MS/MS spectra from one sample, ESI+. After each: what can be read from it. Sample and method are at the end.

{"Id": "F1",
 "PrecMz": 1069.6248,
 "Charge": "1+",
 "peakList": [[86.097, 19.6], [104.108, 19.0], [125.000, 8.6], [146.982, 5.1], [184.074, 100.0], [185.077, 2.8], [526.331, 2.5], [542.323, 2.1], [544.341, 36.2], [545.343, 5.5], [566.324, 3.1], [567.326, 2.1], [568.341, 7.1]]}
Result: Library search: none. No confident formula. Low-mass fragments fit 104.108 C5H14NO+, 86.097 C5H12N+. Commonly read as 104.108 (choline), though other structures fit. Retention 1.2 min.

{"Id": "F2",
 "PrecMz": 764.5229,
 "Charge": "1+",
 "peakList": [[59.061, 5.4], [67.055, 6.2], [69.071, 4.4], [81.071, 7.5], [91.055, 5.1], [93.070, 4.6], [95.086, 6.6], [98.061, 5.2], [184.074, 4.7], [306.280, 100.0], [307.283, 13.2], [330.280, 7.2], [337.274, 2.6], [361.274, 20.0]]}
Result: Tentatively LNAPE 20:4/N-18:2, CCCCCC=CCC=CCC=CCC=CCCCC(=O)OCC(O)COP(=O)(O)OCCNC(=O)CCCCCCCC=CCC=CCCCCC or a related isomer (C43H74NO8P, [M+H]+). Likely class: Glycerophospholipids. Estimated probability 0.51. Retention 4.4 min.
Chance of each structure for C43H74NO8P [M+H]+: 0.51 LNAPE 20:4/N-18:2, CCCCCC=CCC=CCC=CCC=CCCCC(=O)OCC(O)COP(=O)(O)OCCNC(=O)CCCCCCCC=CCC=CCCCCC; 0.49 not listed
Peak assignments: 67.055 = C5H7+; 69.071 = C5H9+; 81.071 = C6H9+; 91.055 = C7H7+; 93.070 = C7H9+; 95.086 = C7H11+; 98.061 = C5H8NO+; 184.074 = C5H15NO4P+; 306.280 = C20H36NO+; 330.280 = C22H36NO+; 361.274 = C23H37O3+

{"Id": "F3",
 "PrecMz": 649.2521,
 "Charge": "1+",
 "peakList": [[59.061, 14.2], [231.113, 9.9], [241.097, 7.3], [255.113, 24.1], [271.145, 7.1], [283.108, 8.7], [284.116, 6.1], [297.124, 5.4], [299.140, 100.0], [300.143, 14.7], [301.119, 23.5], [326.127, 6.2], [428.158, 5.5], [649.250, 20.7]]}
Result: Ion formula probably C33H37N4O10+. Another ion of the same compound would help confirm this. Estimated probability 0.70. Retention 0.8 min.
Peak assignments: 59.061 = C2H7N2+; 231.113 = C13H15N2O2+; 241.097 = C14H13N2O2+; 255.113 = C15H15N2O2+; 271.145 = C16H19N2O2+; 283.108 = C16H15N2O3+; 297.124 = C17H17N2O3+; 299.140 = C17H19N2O3+; 301.119 = C16H17N2O4+; 326.127 = C15H20NO7+; 428.158 = C19H26NO10+; 649.250 = C33H37N4O10+ precursor

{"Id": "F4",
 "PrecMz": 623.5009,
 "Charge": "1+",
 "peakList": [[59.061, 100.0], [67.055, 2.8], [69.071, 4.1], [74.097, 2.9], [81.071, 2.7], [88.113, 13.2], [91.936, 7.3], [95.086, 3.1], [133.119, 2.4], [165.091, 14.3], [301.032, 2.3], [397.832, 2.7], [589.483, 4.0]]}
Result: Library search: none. Formula candidates: C36H67N2O6+ 0.21. Low-mass fragments fit 88.113 C5H14N+, 59.061 C2H7N2+. Retention 4.1 min.

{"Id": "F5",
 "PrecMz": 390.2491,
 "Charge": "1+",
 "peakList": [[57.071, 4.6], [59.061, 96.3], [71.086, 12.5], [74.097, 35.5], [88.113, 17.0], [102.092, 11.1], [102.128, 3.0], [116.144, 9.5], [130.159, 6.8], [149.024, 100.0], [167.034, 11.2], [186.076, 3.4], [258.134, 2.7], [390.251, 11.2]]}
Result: Ion formula probably C19H36NO7+. The call may need more than this one scan. Estimated probability 0.54. Retention 0.8 min.
Peak assignments: 57.071 = C4H9+; 71.086 = C5H11+; 74.097 = C4H12N+; 88.113 = C5H14N+; 102.092 = C5H12NO+; 116.144 = C7H18N+; 130.159 = C8H20N+; 149.024 = C8H5O3+; 167.034 = C8H7O4+; 390.251 = C19H36NO7+ precursor

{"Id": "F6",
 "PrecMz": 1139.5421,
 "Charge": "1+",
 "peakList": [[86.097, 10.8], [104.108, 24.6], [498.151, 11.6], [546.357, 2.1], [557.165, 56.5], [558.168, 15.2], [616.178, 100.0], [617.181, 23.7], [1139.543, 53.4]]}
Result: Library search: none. No confident formula. Low-mass fragments fit 104.108 C5H14NO+, 86.097 C5H12N+. Commonly read as 104.108 (choline), though other structures fit. Retention 2.2 min.

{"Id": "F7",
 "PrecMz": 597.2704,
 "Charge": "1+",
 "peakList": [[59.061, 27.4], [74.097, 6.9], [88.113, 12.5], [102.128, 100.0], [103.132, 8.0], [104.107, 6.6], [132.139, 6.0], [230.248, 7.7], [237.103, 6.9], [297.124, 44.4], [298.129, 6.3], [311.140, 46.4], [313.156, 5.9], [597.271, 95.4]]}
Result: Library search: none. No confident formula. Low-mass fragments fit 132.139 C7H18NO+, 104.107 C5H14NO+, 102.128 C6H16N+, 88.113 C5H14N+, 74.097 C4H12N+, 59.061 C2H7N2+. Retention 1.0 min.

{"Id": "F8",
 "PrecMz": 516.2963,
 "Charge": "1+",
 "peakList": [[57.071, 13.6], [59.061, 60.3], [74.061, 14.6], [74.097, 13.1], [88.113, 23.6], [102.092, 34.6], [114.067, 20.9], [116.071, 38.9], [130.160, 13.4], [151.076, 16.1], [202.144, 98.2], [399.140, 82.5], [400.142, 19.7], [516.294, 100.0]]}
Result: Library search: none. No confident formula. Low-mass fragments fit 130.160 C8H20N+, 116.071 C5H10NO2+, 88.113 C5H14N+, 74.097 C4H12N+, 74.061 C3H8NO+, 59.061 C2H7N2+, 57.071 C4H9+. Retention 0.8 min.

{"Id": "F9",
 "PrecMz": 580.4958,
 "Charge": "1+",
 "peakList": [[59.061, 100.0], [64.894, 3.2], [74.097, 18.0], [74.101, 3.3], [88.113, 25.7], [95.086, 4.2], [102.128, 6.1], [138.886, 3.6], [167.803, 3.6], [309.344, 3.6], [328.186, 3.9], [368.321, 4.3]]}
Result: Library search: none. Formula candidates: C36H62N5O+ 0.42. Low-mass fragments fit 102.128 C6H16N+, 88.113 C5H14N+, 74.097 C4H12N+, 59.061 C2H7N2+. Retention 3.6 min.

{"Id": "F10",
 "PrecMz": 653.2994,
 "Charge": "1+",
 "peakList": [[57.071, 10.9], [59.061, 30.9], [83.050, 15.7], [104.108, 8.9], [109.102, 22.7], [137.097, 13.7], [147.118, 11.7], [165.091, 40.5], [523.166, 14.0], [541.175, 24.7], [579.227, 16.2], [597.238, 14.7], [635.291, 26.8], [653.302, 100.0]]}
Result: Ion formula probably C37H41N4O7+. Estimated probability 0.61. Retention 1.2 min.
Peak assignments: 57.071 = C4H9+; 59.061 = C2H7N2+; 83.050 = C5H7O+; 104.108 = C5H14NO+; 109.102 = C8H13+; 137.097 = C9H13O+; 147.118 = C11H15+; 165.091 = C10H13O2+; 523.166 = C29H23N4O6+; 541.175 = C29H25N4O7+; 579.227 = C33H31N4O6+; 597.238 = C33H33N4O7+; 635.291 = C37H39N4O6+; 653.302 = C37H41N4O7+ precursor

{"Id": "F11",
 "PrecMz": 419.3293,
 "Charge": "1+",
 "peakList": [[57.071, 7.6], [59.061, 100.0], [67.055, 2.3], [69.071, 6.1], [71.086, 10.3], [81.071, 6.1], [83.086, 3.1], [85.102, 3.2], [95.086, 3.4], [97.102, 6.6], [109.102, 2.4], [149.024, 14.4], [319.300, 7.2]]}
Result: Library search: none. Formula candidates: C25H43N2O3+ 0.15. Low-mass fragments fit 97.102 C7H13+, 81.071 C6H9+, 71.086 C5H11+, 69.071 C5H9+, 59.061 C2H7N2+, 57.071 C4H9+. Retention 5.4 min.

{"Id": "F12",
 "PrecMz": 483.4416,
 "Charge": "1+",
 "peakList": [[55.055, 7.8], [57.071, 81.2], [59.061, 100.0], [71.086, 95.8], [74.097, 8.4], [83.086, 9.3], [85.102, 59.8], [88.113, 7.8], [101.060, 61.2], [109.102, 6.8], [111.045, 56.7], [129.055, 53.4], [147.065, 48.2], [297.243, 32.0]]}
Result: Ion C30H59O4+, likely [M+H]+ of C30H58O4; structure open. Estimated probability 0.98. Retention 4.5 min.
Chance of each structure for C30H58O4 [M+H]+: 0.24 bis(10-methylundecyl) hexanedioate, CC(C)CCCCCCCCCOC(=O)CCCCC(=O)OCCCCCCCCCC(C)C; 0.09 didodecyl hexanedioate, CCCCCCCCCCCCOC(=O)CCCCC(=O)OCCCCCCCCCCCC; 0.05 bis(2-ethyldecyl) hexanedioate, CCCCCCCCC(CC)COC(=O)CCCCC(=O)OCC(CC)CCCCCCCC; 0.04 bis(2-butyloctyl) hexanedioate, CCCCCCC(CCCC)COC(=O)CCCCC(=O)OCC(CCCC)CCCCCC; 0.58 not listed
Peak assignments: 55.055 = C4H7+; 57.071 = C4H9+; 71.086 = C5H11+; 83.086 = C6H11+; 85.102 = C6H13+; 101.060 = C5H9O2+; 109.102 = C8H13+; 111.045 = C6H7O2+; 129.055 = C6H9O3+; 147.065 = C6H11O4+; 297.243 = C18H33O3+

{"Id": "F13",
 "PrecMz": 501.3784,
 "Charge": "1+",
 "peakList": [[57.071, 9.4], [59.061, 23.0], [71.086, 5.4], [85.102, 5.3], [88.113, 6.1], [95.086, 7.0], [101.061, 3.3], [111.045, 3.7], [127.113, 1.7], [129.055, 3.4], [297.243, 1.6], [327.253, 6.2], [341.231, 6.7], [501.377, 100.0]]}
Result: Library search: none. No confident formula. Low-mass fragments fit 101.061 C5H9O2+, 95.086 C7H11+, 88.113 C5H14N+, 85.102 C6H13+, 71.086 C5H11+, 59.061 C2H7N2+, 57.071 C4H9+. Retention 2.2 min.

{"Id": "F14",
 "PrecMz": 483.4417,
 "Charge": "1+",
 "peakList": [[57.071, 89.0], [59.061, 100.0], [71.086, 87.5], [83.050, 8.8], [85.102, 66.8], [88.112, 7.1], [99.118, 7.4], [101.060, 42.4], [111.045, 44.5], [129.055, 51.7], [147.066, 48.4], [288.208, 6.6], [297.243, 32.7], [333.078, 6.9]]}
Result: Ion C30H59O4+, likely [M+H]+ of C30H58O4; structure open. Likely class: Fatty Acyls. Estimated probability 0.98. Retention 5.6 min.
Chance of each structure for C30H58O4 [M+H]+: 0.24 bis(10-methylundecyl) hexanedioate, CC(C)CCCCCCCCCOC(=O)CCCCC(=O)OCCCCCCCCCC(C)C; 0.09 didodecyl hexanedioate, CCCCCCCCCCCCOC(=O)CCCCC(=O)OCCCCCCCCCCCC; 0.05 bis(2-ethyldecyl) hexanedioate, CCCCCCCCC(CC)COC(=O)CCCCC(=O)OCC(CC)CCCCCCCC; 0.04 bis(2-butyloctyl) hexanedioate, CCCCCCC(CCCC)COC(=O)CCCCC(=O)OCC(CCCC)CCCCCC; 0.58 not listed
Peak assignments: 57.071 = C4H9+; 71.086 = C5H11+; 83.050 = C5H7O+; 85.102 = C6H13+; 99.118 = C7H15+; 101.060 = C5H9O2+; 111.045 = C6H7O2+; 129.055 = C6H9O3+; 147.066 = C6H11O4+; 297.243 = C18H33O3+

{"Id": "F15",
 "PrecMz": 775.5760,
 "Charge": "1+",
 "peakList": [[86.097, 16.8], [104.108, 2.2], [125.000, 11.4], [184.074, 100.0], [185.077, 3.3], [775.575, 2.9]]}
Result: Ion C45H80N2O6P+, likely [M+H]+ of C45H79N2O6P; structure open. Estimated probability 0.87. Retention 5.6 min.
Peak assignments: 86.097 = C5H12N+; 125.000 = C2H6O4P+; 184.074 = C5H15NO4P+; 775.575 = C45H80N2O6P+ precursor

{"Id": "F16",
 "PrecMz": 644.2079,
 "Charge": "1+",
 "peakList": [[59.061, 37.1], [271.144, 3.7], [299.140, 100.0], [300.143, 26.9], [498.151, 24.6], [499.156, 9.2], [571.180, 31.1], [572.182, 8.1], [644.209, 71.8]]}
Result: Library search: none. No confident formula. Losses from the precursor: C6H10O4 to 498.151. Low-mass fragments fit 59.061 C2H7N2+. Retention 2.2 min.

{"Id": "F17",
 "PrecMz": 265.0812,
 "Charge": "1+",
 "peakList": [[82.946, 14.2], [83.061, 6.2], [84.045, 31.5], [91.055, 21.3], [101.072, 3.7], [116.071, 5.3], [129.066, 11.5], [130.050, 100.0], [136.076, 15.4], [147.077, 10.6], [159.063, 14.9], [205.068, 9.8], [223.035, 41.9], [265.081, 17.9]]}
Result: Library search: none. No confident formula. Losses from the precursor: C3H6 to 223.035. Low-mass fragments fit 147.077 C5H11N2O3+, 130.050 C5H8NO3+, 129.066 C5H9N2O2+, 116.071 C5H10NO2+, 91.055 C7H7+, 84.045 C4H6NO+, 83.061 C4H7N2+. Commonly read as 91.055 (benzyl or tropylium), 84.045 (glutamate or glutamine fragment), though other structures fit. Retention 0.7 min.

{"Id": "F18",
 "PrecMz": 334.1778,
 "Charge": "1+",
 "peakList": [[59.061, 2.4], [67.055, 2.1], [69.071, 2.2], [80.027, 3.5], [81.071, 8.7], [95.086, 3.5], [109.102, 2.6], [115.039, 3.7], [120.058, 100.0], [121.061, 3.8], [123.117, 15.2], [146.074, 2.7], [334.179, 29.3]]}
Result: Ion C16H29ClNO4+, likely [M+H]+ of C16H28ClNO4; structure open. Estimated probability 0.76. Retention 1.2 min.
Chance of each structure for C16H28ClNO4 [M+H]+: 0.14 CC1(C)CC(OC(=O)CCCC(=O)O)CC(C)(C)N1CCCl (in silico); 0.86 not listed
Peak assignments: 81.071 = C6H9+; 120.058 = C5H11ClN+; 123.117 = C9H15+; 334.179 = C16H29ClNO4+ precursor

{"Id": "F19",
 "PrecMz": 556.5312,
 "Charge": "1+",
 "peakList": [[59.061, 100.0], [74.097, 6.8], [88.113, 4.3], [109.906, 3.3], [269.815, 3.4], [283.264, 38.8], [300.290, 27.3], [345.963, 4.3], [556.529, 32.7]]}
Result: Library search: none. No confident formula. Low-mass fragments fit 74.097 C4H12N+, 59.061 C2H7N2+. Retention 6.0 min.

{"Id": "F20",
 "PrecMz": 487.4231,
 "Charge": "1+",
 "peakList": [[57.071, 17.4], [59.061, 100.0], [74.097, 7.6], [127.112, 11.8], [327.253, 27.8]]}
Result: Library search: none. Formula candidates: C31H55N2O2+ 0.40. Low-mass fragments fit 74.097 C4H12N+, 59.061 C2H7N2+, 57.071 C4H9+. Retention 4.1 min.

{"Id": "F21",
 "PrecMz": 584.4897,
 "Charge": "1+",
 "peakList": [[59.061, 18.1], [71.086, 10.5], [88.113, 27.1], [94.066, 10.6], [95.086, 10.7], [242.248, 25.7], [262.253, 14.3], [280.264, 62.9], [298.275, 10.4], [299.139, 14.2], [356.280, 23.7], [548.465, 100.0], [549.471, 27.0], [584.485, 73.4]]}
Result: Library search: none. No confident formula. Low-mass fragments fit 95.086 C7H11+, 94.066 C6H8N+, 88.113 C5H14N+, 71.086 C5H11+, 59.061 C2H7N2+. Retention 6.7 min.

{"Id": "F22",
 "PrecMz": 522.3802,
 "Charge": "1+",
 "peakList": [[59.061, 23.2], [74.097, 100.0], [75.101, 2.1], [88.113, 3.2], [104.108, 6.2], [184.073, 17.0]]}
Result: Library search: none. No confident formula. Low-mass fragments fit 104.108 C5H14NO+, 74.097 C4H12N+, 59.061 C2H7N2+. Retention 3.0 min.

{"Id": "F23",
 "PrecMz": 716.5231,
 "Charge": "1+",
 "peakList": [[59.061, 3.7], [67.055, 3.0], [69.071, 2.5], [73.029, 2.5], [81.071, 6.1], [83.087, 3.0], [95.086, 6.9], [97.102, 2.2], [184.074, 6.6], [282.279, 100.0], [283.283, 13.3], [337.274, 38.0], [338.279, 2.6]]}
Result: Ion formula probably C39H75NO8P+. Estimated probability 0.62. Retention 5.1 min.
Chance of each structure for C39H74NO8P [M+H]+: 0.17 CCCCCC=CCC=CCCCCCCCC(=O)OCC(O)COP(=O)(O)OCCNC(=O)CCCCCCCCCCCCCCC; 0.83 not listed
Peak assignments: 81.071 = C6H9+; 95.086 = C7H11+; 184.074 = C5H15NO4P+; 282.279 = C18H36NO+; 337.274 = C21H37O3+

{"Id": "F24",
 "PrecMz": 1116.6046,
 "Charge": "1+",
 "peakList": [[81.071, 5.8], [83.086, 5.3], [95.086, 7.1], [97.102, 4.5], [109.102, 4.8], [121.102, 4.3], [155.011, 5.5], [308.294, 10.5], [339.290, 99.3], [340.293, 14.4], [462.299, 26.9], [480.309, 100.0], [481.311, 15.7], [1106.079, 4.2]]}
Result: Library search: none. No confident formula. Low-mass fragments fit 95.086 C7H11+, 83.086 C6H11+, 81.071 C6H9+. Retention 1.7 min.

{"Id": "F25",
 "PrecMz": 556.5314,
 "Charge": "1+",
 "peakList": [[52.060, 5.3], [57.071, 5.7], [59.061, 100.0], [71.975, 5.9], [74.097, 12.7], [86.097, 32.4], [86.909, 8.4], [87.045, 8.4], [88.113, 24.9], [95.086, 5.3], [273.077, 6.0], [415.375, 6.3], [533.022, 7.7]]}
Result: Ion formula probably C34H70NO4+. This scan alone may not settle the call. Some main peaks are unassigned, so the spectrum may be mixed. Retention 4.6 min.

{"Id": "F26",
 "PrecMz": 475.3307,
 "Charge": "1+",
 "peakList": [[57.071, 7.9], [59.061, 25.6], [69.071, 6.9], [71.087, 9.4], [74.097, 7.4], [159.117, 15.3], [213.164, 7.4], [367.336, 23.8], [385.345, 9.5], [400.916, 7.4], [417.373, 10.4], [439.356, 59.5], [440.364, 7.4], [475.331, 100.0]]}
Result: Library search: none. No confident formula. Losses from the precursor: HCl to 439.356. Low-mass fragments fit 159.117 C12H15+, 74.097 C4H12N+, 71.087 C5H11+, 69.071 C5H9+, 59.061 C2H7N2+, 57.071 C4H9+. Retention 6.8 min.

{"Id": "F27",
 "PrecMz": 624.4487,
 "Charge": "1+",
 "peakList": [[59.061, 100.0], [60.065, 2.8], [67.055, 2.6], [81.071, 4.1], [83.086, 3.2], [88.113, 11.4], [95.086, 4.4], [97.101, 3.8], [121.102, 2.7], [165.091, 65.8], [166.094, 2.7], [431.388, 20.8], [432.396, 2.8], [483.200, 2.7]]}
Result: Ion C35H62NO8+, likely [M+NH4]+ of C35H58O8; structure open. Some main peaks are unassigned, so the spectrum may be mixed. Retention 4.1 min.

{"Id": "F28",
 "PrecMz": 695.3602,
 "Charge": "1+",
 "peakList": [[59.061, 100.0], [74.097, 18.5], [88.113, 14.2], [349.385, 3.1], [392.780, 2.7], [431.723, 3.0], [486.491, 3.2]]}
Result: Ion formula probably C35H57N2O8P2+. Another ion of the same compound would help confirm this. Estimated probability 0.62. Retention 3.9 min.
Peak assignments: 59.061 = C2H7N2+; 74.097 = C4H12N+; 88.113 = C5H14N+

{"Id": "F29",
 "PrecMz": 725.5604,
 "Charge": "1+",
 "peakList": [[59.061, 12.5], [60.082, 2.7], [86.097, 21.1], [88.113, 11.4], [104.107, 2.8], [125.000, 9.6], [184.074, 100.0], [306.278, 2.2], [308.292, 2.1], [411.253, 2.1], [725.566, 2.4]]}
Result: Probably SM 36:4;O2, C41H77N2O6P, as [M+H]+. Estimated probability 0.88. Retention 5.3 min.
Peak assignments: 59.061 = C2H7N2+; 86.097 = C5H12N+; 88.113 = C5H14N+; 125.000 = C2H6O4P+; 184.074 = C5H15NO4P+; 725.566 = C41H78N2O6P+ precursor

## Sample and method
Sample origin: Homo sapiens
Extract: chloroform/methanol (2:1)
Material: plasma
Title: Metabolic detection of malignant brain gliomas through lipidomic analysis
